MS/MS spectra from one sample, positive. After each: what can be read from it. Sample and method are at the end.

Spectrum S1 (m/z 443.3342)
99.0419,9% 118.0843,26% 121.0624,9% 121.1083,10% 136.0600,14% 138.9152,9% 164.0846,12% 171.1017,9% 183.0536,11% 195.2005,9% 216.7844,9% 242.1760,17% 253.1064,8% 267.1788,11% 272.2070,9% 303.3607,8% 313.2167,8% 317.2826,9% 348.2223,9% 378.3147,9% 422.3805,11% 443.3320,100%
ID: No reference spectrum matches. Formula: undetermined. Retention time: 477 s.

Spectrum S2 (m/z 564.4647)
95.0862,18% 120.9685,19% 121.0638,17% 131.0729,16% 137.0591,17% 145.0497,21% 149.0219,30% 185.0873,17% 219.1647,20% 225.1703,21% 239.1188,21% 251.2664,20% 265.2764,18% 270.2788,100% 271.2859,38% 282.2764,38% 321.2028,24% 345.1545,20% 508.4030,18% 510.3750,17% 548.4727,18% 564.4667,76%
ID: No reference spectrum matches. Formula: undetermined. Neutral losses: C4H8 to 508.4030. Small ions: 95.0862 C7H11+. Retention time: 503 s.

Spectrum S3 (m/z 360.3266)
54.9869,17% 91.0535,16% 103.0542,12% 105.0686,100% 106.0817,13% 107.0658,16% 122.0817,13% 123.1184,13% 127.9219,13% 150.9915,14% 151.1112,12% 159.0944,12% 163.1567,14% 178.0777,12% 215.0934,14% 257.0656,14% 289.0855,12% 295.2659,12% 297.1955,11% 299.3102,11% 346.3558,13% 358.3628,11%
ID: Ion formula probably C24H42NO+. Some main peaks are unassigned, so the spectrum may be mixed. Retention time: 574 s.

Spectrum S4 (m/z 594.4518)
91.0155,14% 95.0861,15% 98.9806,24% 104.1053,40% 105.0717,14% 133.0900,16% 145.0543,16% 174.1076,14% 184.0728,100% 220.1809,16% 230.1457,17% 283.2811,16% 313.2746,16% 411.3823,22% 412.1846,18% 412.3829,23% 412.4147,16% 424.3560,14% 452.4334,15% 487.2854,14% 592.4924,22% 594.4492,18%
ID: Tentatively the lipid PC O-23:0 (C31H64NO7P, [M+H]+). Retention time: 581 s.

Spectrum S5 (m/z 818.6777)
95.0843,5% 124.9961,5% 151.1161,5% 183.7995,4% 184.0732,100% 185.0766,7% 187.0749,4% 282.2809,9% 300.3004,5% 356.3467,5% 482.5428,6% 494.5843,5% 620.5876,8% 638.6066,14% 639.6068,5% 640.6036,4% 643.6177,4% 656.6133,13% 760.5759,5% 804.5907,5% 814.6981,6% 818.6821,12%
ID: Ion formula probably C46H94N2O7P+. What was isolated is the M+1 isotope of that ion. Retention time: 703 s.

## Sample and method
Study organism: Pseudomonas aeruginosa group
Instrument: maXis
Setting: pH 5.5
Health: cystic fibrosis
Material: sputum culture in artificial CF medium
Project: WinCF pH Experiments
